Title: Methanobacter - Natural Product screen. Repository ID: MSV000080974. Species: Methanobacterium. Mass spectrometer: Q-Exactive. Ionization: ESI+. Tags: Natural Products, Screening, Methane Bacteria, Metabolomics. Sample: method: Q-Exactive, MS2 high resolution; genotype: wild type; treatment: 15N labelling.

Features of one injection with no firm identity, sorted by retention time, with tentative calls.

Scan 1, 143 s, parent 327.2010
87.0441 (3), 89.0597 (100, C4H9O2+), 133.0858 (28, C6H13O3+), 177.1121 (4), 267.1172 (2), 279.1173 (2), 310.2568 (2)
Result: Ion formula probably C14H31O8+. This spectrum alone may not be enough to confirm it. (p = 0.55).
Structure candidates for C14H30O8 [M+H]+, most likely first: heptaethylene glycol, OCCOCCOCCOCCOCCOCCOCCO: 51%; other: 49%

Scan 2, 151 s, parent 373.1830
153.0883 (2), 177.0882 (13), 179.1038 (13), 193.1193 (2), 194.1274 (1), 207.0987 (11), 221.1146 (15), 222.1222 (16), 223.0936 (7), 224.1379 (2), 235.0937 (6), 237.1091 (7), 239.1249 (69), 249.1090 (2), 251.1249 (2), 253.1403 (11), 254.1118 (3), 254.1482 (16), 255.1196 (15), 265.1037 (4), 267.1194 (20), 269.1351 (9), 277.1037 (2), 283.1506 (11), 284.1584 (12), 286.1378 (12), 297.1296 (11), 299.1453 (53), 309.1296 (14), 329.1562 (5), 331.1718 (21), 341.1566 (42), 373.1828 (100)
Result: Ranked ion formulas (unconfirmed): C16H30NaO8+ (score 0.16, explains 100%). Neutral losses: CH4O to 341.1566, C2H2O to 331.1718.

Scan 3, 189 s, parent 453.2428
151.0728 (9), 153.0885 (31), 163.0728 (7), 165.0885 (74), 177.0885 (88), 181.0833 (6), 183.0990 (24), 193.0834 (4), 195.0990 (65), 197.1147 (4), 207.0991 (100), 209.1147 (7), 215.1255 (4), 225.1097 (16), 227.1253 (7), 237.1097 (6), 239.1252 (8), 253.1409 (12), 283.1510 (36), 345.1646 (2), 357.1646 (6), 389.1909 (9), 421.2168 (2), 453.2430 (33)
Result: Ranked ion formulas (unconfirmed): C22H38NaO8+ (score 0.09, explains 100%).

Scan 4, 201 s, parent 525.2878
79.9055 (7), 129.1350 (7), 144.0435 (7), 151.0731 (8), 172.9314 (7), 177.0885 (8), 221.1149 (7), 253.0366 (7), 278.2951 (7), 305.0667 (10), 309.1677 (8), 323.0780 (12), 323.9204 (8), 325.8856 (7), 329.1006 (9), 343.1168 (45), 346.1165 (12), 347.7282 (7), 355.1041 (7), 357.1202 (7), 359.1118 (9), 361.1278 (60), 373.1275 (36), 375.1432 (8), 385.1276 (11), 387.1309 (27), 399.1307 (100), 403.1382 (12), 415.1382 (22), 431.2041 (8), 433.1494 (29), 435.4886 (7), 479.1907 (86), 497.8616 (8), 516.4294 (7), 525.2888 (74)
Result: Ion formula probably C22H46NaO12+. Another ion of the same compound would help confirm this. Some main peaks are unassigned, so the spectrum may be mixed.

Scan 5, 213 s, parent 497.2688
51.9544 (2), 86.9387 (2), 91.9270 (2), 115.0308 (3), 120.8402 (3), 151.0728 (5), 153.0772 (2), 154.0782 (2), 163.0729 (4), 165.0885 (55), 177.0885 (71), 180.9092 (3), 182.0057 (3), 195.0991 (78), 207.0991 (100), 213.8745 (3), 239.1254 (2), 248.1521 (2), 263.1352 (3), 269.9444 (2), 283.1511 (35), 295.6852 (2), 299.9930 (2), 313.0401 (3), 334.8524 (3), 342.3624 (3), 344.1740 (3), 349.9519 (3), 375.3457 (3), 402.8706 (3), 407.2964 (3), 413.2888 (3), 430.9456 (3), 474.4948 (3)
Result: Ranked ion formulas (unconfirmed): C24H42NaO9+ (score 0.08, explains 72%).

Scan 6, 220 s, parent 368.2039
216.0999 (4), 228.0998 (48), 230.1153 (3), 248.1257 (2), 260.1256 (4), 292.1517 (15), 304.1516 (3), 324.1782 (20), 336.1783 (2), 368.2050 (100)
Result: Ranked ion formulas (unconfirmed): C17H31NNaO6+ (score 0.12, explains 100%).

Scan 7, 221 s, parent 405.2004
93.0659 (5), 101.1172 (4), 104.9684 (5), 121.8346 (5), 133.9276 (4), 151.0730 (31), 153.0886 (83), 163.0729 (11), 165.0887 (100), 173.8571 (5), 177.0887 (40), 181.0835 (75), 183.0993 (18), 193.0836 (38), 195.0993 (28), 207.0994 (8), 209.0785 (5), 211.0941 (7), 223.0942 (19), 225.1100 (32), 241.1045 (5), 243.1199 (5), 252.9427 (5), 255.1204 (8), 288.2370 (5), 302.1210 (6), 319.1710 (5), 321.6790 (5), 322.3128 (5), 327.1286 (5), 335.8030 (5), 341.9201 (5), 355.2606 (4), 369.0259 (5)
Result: Ranked ion formulas (unconfirmed): C17H35NaO7P+ (score 0.12, explains 90%).

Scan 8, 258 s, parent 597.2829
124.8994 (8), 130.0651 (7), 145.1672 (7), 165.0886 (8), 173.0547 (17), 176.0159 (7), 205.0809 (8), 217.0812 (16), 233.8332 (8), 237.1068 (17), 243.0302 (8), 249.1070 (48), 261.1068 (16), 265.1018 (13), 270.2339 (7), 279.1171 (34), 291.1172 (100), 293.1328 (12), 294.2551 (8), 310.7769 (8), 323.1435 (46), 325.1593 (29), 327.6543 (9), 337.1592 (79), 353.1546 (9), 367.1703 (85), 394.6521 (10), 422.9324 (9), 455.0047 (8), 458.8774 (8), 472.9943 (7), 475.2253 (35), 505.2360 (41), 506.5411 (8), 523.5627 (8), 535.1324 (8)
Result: Fragments with one fitting formula: 173.0547 C6H9N2O4+, 130.0651 C9H8N+.
